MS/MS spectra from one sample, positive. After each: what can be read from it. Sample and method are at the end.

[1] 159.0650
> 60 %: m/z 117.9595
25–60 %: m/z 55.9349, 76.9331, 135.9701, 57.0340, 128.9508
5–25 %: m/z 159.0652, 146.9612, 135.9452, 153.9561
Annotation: Ion C7H11O4+, likely [M+H]+ of C7H10O4; structure open. Much of the strong signal is not assigned to this ion. Retention 5.9 min.

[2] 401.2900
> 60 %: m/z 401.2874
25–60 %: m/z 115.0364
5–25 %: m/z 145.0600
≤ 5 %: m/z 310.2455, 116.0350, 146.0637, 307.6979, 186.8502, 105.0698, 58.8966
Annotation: Fragments with one fitting formula: 116.0350 C4H6NO3+, 105.0698 C8H9+. No formula scored well. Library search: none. Retention 5.9 min.

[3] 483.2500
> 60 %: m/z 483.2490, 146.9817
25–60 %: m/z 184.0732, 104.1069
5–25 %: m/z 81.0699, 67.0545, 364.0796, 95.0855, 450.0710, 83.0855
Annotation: Fragments with one fitting formula: 104.1069 C5H14NO+, 95.0855 C7H11+, 83.0855 C6H11+, 81.0699 C6H9+, 67.0545 C5H7+. Commonly read as 104.1069 (choline), though other structures fit. No formula scored well. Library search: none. Retention 5.9 min.

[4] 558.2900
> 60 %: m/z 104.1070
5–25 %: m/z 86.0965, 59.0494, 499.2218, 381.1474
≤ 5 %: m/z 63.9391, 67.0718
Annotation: Fragments with one fitting formula: 104.1070 C5H14NO+, 86.0965 C5H12N+, 59.0494 C3H7O+. Commonly read as 104.1070 (choline), 86.0965 (leucine or isoleucine immonium), though other structures fit. No formula scored well. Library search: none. Retention 5.9 min.

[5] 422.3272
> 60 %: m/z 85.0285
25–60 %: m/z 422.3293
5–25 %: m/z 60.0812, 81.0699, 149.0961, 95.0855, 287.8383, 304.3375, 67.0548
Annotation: Tentative formulas, best first: C25H44NO4+, score 0.58. If C25H44NO4+: peaks explained: 149.0961 C10H13O+, 95.0855 C7H11+, 85.0285 C4H5O2+, 81.0699 C6H9+, 67.0548 C5H7+, 60.0812 C3H10N+. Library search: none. Retention 6.0 min.

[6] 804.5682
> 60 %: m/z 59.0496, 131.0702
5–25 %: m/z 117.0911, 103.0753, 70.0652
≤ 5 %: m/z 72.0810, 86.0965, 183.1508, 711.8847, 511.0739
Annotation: Tentative composition C39H82NO15+. Estimated probability 0.69. Retention 6.0 min.
Peak assignments: m/z 131.0702 C6H11O3+; m/z 117.0911 C6H13O2+; m/z 103.0753 C5H11O2+; m/z 59.0496 C3H7O+
Possible structures for C39H78O15 [M+NH4]+ (probability): CC(O)COC(C)COC(C)COC(C)COC(C)COC(C)COC(C)COC(C)COC(C)COC(C)COC(C)COC(C)COC(C)C(=O)O (in silico), p=0.11; CC(O)COC(C)COC(C)COC(C)COC(C)COC(C)COC(C)COC(C)COC(C)COC(C)COC(C)COC(C)COCCC(=O)O, p=0.06; none of these, p=0.83

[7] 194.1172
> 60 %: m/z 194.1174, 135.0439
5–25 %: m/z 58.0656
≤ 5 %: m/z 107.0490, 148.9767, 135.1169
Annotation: Tentatively (4-carboxyphenyl)methyl-trimethylazanium, C[N+](C)(C)Cc1ccc(C(=O)O)cc1 (C11H16NO2, [M]+). Estimated probability 0.57. Retention 6.0 min.
Peak assignments: m/z 194.1174 C11H16NO2+ precursor; m/z 135.0439 C8H7O2+ loss of C3H9N; m/z 107.0490 C7H7O+ loss of C4H9NO; m/z 58.0656 C3H8N+
Possible structures for C11H16NO2 [M]+ (probability): (4-carboxyphenyl)methyl-trimethylazanium, C[N+](C)(C)Cc1ccc(C(=O)O)cc1, p=0.57; (3-carboxyphenyl)methyl-trimethylazanium, C[N+](C)(C)Cc1cccc(C(=O)O)c1, p=0.06; none of these, p=0.37

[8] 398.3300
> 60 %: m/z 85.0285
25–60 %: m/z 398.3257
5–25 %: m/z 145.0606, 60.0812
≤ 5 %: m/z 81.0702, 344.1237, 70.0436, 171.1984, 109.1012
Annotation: Fragments with one fitting formula: 145.0606 C5H9N2O3+, 85.0285 C4H5O2+, 60.0812 C3H10N+. Commonly read as 85.0285 (the acylcarnitine marker), though other structures fit. No formula scored well. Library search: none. Retention 6.0 min.

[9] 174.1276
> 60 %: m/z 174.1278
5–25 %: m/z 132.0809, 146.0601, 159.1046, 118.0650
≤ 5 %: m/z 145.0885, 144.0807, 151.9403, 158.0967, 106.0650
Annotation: Tentatively 2,2,4-Trimethyl-1,2-dihydroquinoline, CC1=CC(C)(C)Nc2ccccc21 (C12H15N, [M+H]+). Estimated probability 0.52. Retention 6.1 min.
Peak assignments: m/z 174.1278 C12H16N+ precursor; m/z 159.1046 C11H13N+•; m/z 158.0967 C11H12N+ loss of CH4; m/z 145.0885 C10H11N+•; m/z 144.0807 C10H10N+ loss of C2H6; m/z 132.0809 C9H10N+ loss of C3H6; m/z 118.0650 C8H8N+ loss of C4H8; m/z 106.0650 C7H8N+ loss of C5H8
Possible structures for C12H15N [M+H]+ (probability): 2,2,4-Trimethyl-1,2-dihydroquinoline, CC1=CC(C)(C)Nc2ccccc21, p=0.52; none of these, p=0.48

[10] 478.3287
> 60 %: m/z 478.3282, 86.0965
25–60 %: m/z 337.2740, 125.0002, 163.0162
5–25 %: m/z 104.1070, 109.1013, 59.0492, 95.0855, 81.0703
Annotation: Likely the lipid LPC 16:0 (C24H50NO7P, [M+H-H2O]+). Estimated probability 0.76. Retention 6.1 min.
Peak assignments: m/z 478.3282 C24H49NO6P+ precursor; m/z 337.2740 C21H37O3+; m/z 163.0162 C5H8O4P+; m/z 125.0002 C2H6O4P+; m/z 109.1013 C8H13+; m/z 104.1070 C5H14NO+; m/z 95.0855 C7H11+; m/z 86.0965 C5H12N+; m/z 81.0703 C6H9+; m/z 59.0492 C3H7O+

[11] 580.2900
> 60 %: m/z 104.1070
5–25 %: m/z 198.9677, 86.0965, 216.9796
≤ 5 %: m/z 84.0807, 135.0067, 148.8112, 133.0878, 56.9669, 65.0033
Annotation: Fragments with one fitting formula: 104.1070 C5H14NO+, 86.0965 C5H12N+. Commonly read as 104.1070 (choline), though other structures fit. No formula scored well. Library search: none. Retention 6.1 min.

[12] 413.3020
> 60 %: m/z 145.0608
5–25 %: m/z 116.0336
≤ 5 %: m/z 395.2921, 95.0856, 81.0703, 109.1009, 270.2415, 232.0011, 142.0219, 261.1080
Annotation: Tentative formulas, best first: C22H41N2O5+, score 0.68. Top candidate: [M+H]+ of C22H40N2O5. If C22H41N2O5+: assigned ions: 145.0608 C5H9N2O3+, 116.0336 C4H6NO3+. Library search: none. Retention 6.2 min.

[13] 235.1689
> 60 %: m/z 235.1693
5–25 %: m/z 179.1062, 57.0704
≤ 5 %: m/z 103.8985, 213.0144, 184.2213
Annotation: Ion C15H23O2+, likely [M+H]+ of C15H22O2; structure open. Estimated probability 0.86. Retention 6.2 min.
Peak assignments: m/z 235.1693 C15H23O2+ precursor; m/z 179.1062 C11H15O2+ loss of C4H8; m/z 57.0704 C4H9+
Possible structures for C15H22O2 [M+H]+ (probability): 3,5-Ditert-butyl-4-hydroxybenzaldehyde, CC(C)(C)c1cc(C=O)cc(C(C)(C)C)c1O, p=0.37; 3,5-Di-tert-butylsalicylaldehyde, CC(C)(C)c1cc(C=O)c(O)c(C(C)(C)C)c1, p=0.11; [2,6-di(butan-2-yl)phenyl] formate, CCC(C)c1cccc(C(C)CC)c1OC=O, p=0.03; none of these, p=0.49

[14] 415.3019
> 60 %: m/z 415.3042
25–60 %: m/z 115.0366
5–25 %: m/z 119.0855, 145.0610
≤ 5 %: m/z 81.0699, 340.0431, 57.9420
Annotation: Fragments with one fitting formula: 145.0610 C5H9N2O3+, 119.0855 C9H11+, 81.0699 C6H9+. Tentative formulas, best first: C19H39N6O4+, score 0.16. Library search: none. Retention 6.2 min.

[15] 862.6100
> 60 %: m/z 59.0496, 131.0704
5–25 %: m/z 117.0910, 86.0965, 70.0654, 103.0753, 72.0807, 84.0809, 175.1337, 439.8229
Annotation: Fragments with one fitting formula: 131.0704 C6H11O3+, 117.0910 C6H13O2+, 103.0753 C5H11O2+, 86.0965 C5H12N+, 84.0809 C5H10N+, 72.0807 C4H10N+, 70.0654 C4H8N+, 59.0496 C3H7O+. No formula scored well. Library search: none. Retention 6.3 min.

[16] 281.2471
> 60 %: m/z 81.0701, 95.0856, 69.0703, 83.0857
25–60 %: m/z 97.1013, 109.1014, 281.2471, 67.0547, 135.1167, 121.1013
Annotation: Fragments with one fitting formula: 135.1167 C10H15+, 121.1013 C9H13+, 109.1014 C8H13+, 97.1013 C7H13+, 95.0856 C7H11+, 83.0857 C6H11+, 81.0701 C6H9+, 69.0703 C5H9+, 67.0547 C5H7+. No formula scored well. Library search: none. Retention 6.3 min.

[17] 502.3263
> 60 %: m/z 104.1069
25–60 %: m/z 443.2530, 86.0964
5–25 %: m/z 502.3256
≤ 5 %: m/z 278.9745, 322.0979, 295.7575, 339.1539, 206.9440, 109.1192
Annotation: Ion C24H50NNaO6P+, likely [M+Na]+ of C24H50NO6P; structure open. Class: Glycerophospholipids. Estimated probability 0.98. Retention 6.3 min.
Peak assignments: m/z 502.3256 C24H50NNaO6P+ precursor; m/z 443.2530 C21H41NaO6P+ loss of C3H9N; m/z 104.1069 C5H14NO+; m/z 86.0964 C5H12N+

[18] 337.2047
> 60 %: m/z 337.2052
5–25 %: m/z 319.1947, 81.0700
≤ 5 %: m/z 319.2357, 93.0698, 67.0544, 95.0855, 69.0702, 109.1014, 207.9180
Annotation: Losses from the precursor: H2O to 319.1947. Fragments with one fitting formula: 109.1014 C8H13+, 95.0855 C7H11+, 93.0698 C7H9+, 81.0700 C6H9+, 69.0702 C5H9+, 67.0544 C5H7+. Tentative formulas, best first: C19H30ClN2O+, score 0.11. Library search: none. Retention 6.3 min.

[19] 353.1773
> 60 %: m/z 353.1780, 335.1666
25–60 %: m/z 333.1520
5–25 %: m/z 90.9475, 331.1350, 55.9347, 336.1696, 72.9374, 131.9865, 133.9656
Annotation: Losses from the precursor: H2O to 335.1666. Tentative formulas, best first: C19H29O4S+, score 0.15. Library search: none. Retention 6.3 min.

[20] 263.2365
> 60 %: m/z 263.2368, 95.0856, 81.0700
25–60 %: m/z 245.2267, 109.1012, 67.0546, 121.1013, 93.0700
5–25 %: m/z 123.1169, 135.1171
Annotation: Composition C18H31O+; not identified further. Estimated probability 1.00. Retention 6.4 min.
Peak assignments: m/z 263.2368 C18H31O+ precursor; m/z 245.2267 C18H29+ loss of H2O; m/z 135.1171 C10H15+; m/z 123.1169 C9H15+; m/z 121.1013 C9H13+; m/z 109.1012 C8H13+; m/z 95.0856 C7H11+; m/z 93.0700 C7H9+; m/z 81.0700 C6H9+; m/z 67.0546 C5H7+

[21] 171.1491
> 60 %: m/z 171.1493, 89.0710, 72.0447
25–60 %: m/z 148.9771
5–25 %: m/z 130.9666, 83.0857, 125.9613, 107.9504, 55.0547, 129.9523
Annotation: [M+H]+ of C9H18N2O; a weak lead is 3-Cyclohexyl-1,1-dimethylurea, CN(C)C(=O)NC1CCCCC1 or something close to it. Estimated probability 0.64. Retention 6.4 min.
Peak assignments: m/z 171.1493 C9H19N2O+ precursor; m/z 89.0710 C3H9N2O+ loss of C6H10; m/z 83.0857 C6H11+ loss of C3H8N2O; m/z 72.0447 C3H6NO+ loss of C6H13N; m/z 55.0547 C4H7+
Possible structures for C9H18N2O [M+H]+ (probability): 3-Cyclohexyl-1,1-dimethylurea, CN(C)C(=O)NC1CCCCC1, p=0.35; none of these, p=0.65

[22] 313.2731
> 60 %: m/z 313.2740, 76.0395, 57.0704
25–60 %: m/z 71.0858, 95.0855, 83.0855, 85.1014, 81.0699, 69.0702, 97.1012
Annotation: Composition C19H37O3+; not identified further. Class: Glycerolipids. Estimated probability 1.00. Retention 6.4 min.
Peak assignments: m/z 313.2740 C19H37O3+ precursor; m/z 97.1012 C7H13+; m/z 95.0855 C7H11+; m/z 85.1014 C6H13+; m/z 83.0855 C6H11+; m/z 81.0699 C6H9+; m/z 71.0858 C5H11+; m/z 69.0702 C5H9+; m/z 57.0704 C4H9+

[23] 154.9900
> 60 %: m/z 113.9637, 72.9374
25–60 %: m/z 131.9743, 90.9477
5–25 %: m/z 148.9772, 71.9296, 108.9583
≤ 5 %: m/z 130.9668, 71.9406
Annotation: Reads as inorganic or metal-containing ion. Estimated probability 0.80. Retention 6.4 min.

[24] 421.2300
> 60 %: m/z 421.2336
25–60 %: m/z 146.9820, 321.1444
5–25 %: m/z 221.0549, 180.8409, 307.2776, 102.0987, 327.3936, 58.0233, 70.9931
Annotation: Tentatively Tri(butoxyethyl)phosphate, CCCCOCCOP(=O)(OCCOCCCC)OCCOCCCC (C18H39O7P, [M+Na]+). A better scan would help confirm this. Estimated probability 0.60. Retention 6.4 min.
Peak assignments: m/z 421.2336 C18H39NaO7P+ precursor; m/z 321.1444 C12H27NaO6P+; m/z 221.0549 C6H15NaO5P+; m/z 146.9820 C2H5NaO4P+
Possible structures for C18H39O7P [M+Na]+ (probability): Tri(butoxyethyl)phosphate, CCCCOCCOP(=O)(OCCOCCCC)OCCOCCCC, p=0.67; none of these, p=0.33

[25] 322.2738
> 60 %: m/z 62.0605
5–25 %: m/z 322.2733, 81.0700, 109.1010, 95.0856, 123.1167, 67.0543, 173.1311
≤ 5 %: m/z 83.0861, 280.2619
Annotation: Tentatively the lipid NAE 18:3 (C20H35NO2, [M+H]+). Estimated probability 0.94. Retention 6.4 min.
Peak assignments: m/z 322.2733 C20H36NO2+ precursor; m/z 123.1167 C9H15+; m/z 109.1010 C8H13+; m/z 95.0856 C7H11+; m/z 83.0861 C6H11+; m/z 81.0700 C6H9+; m/z 67.0543 C5H7+; m/z 62.0605 C2H8NO+

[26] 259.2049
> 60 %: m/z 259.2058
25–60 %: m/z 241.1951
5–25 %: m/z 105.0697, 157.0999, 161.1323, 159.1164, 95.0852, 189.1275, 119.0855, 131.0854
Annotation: Tentatively the lipid FA 18:4 (C18H28O2, [M+H-H2O]+). Estimated probability 0.57. Retention 6.4 min.
Peak assignments: m/z 259.2058 C18H27O+ precursor; m/z 241.1951 C18H25+ loss of H2O; m/z 189.1275 C13H17O+ loss of C5H10; m/z 161.1323 C12H17+ loss of C6H10O; m/z 159.1164 C12H15+; m/z 131.0854 C10H11+; m/z 119.0855 C9H11+; m/z 105.0697 C8H9+; m/z 95.0852 C7H11+

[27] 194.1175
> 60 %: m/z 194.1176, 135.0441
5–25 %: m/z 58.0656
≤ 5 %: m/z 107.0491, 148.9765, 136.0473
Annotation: Tentatively (4-carboxyphenyl)methyl-trimethylazanium, C[N+](C)(C)Cc1ccc(C(=O)O)cc1 (C11H16NO2, [M]+). Estimated probability 0.58. Retention 6.5 min.
Peak assignments: m/z 194.1176 C11H16NO2+ precursor; m/z 135.0441 C8H7O2+ loss of C3H9N; m/z 107.0491 C7H7O+ loss of C4H9NO; m/z 58.0656 C3H8N+
Possible structures for C11H16NO2 [M]+ (probability): (4-carboxyphenyl)methyl-trimethylazanium, C[N+](C)(C)Cc1ccc(C(=O)O)cc1, p=0.58; (3-carboxyphenyl)methyl-trimethylazanium, C[N+](C)(C)Cc1cccc(C(=O)O)c1, p=0.06; none of these, p=0.36

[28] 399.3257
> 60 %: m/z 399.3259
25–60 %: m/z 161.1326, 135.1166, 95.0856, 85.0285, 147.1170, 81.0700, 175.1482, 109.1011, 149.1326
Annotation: Ion C27H43O2+, likely [M+H-2H2O]+ of C27H46O4; structure open. Class: Steroids and steroid derivatives. Estimated probability 0.73. Retention 6.5 min.
Peak assignments: m/z 399.3259 C27H43O2+ precursor; m/z 175.1482 C13H19+; m/z 161.1326 C12H17+; m/z 149.1326 C11H17+; m/z 147.1170 C11H15+; m/z 135.1166 C10H15+; m/z 109.1011 C8H13+; m/z 95.0856 C7H11+; m/z 85.0285 C4H5O2+; m/z 81.0700 C6H9+
Possible structures (probability): 3beta,7beta-Dihydroxy-5beta-cholestan-26-oic acid, CC(CCCC(C)C1CCC2C3C(O)CC4CC(O)CCC4(C)C3CCC12C)C(=O)O as [M+H-2H2O]+, p=0.11; 3-hydroxy-5-cholestenoic acid, CC(CCCC(C)C1CCC2C3CC=C4CC(O)CCC4(C)C3CCC12C)C(=O)O as [M+H-H2O]+, p=0.11; none of these, p=0.78

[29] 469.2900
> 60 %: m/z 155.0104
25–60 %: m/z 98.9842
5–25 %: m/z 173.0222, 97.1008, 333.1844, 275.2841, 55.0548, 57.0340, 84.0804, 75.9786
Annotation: Tentatively the lipid LPG O-16:1 (C22H45O8P, [M+H]+). Estimated probability 0.68. Retention 6.5 min.
Peak assignments: m/z 155.0104 C3H8O5P+; m/z 98.9842 H4O4P+; m/z 97.1008 C7H13+; m/z 57.0340 C3H5O+; m/z 55.0548 C4H7+

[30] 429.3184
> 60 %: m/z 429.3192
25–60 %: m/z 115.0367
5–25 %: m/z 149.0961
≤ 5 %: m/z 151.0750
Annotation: Tentative composition C22H46NaO6+. A better scan would help confirm this. Estimated probability 0.73. Retention 6.7 min.
Peak assignments: m/z 429.3192 C22H46NaO6+ precursor; m/z 151.0750 C9H11O2+; m/z 149.0961 C10H13O+; m/z 115.0367 C3H8NaO3+

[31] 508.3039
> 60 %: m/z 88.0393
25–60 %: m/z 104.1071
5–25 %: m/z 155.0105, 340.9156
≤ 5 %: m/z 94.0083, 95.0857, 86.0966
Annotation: Tentative composition C24H47NO8P+. Class: Glycerophospholipids. Estimated probability 0.81. Retention 6.7 min.
Peak assignments: m/z 155.0105 C3H8O5P+; m/z 104.1071 C5H14NO+; m/z 95.0857 C7H11+; m/z 88.0393 C3H6NO2+; m/z 86.0966 C5H12N+

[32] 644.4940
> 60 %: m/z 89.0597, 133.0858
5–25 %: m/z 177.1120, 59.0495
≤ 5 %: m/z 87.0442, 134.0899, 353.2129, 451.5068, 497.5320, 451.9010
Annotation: Ion C32H70NO11+, likely [M+NH4]+ of C32H66O11; structure open. Class: Organooxygen compounds. Estimated probability 0.87. Retention 6.8 min.
Peak assignments: m/z 177.1120 C8H17O4+; m/z 133.0858 C6H13O3+; m/z 89.0597 C4H9O2+; m/z 87.0442 C4H7O2+; m/z 59.0495 C3H7O+
Possible structures for C32H66O11 [M+NH4]+ (probability): CCCCCCCCCCCCOCCOCCOCCOCCOCCOCCOCCOCCOCCOCCO, p=0.37; CC(C)CC(C)CC(CC(C)C)OCCOCCOCCOCCOCCOCCOCCOCCOCCOCCO, p=0.06; CCCCCCCCCCC(C)OCCOCCOCCOCCOCCOCCOCCOCCOCCOCCO (in silico), p=0.04; none of these, p=0.53

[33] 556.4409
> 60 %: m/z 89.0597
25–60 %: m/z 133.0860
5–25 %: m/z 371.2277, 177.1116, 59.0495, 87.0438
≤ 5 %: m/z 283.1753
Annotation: Likely Octaethylene glycol monododecyl ether, CCCCCCCCCCCCOCCOCCOCCOCCOCCOCCOCCOCCO or a close isomer (C28H58O9, [M+NH4]+). Class: Organooxygen compounds. Estimated probability 0.74. Retention 6.8 min.
Peak assignments: m/z 371.2277 C16H35O9+; m/z 177.1116 C8H17O4+; m/z 133.0860 C6H13O3+; m/z 89.0597 C4H9O2+; m/z 87.0438 C4H7O2+; m/z 59.0495 C3H7O+
Possible structures for C28H58O9 [M+NH4]+ (probability): Octaethylene glycol monododecyl ether, CCCCCCCCCCCCOCCOCCOCCOCCOCCOCCOCCOCCO, p=0.74; none of these, p=0.26

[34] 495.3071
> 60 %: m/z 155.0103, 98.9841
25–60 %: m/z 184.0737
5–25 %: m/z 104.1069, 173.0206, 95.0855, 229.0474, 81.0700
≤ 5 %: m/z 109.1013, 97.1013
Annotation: Tentative composition C29H44NaO5+. This ion alone may not settle the call. Estimated probability 0.86. Retention 6.8 min.
Peak assignments: m/z 229.0474 C11H10NaO4+; m/z 184.0737 C9H12O4+•; m/z 173.0206 C8H6NaO3+; m/z 109.1013 C8H13+; m/z 97.1013 C7H13+; m/z 95.0855 C7H11+; m/z 81.0700 C6H9+

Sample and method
Source: Mus musculus
Instrument: Q Exactive
Method: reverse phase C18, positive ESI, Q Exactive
Extract: methanol-water (1:1)
Dataset: ABX 3D Mouse Plates 1-16
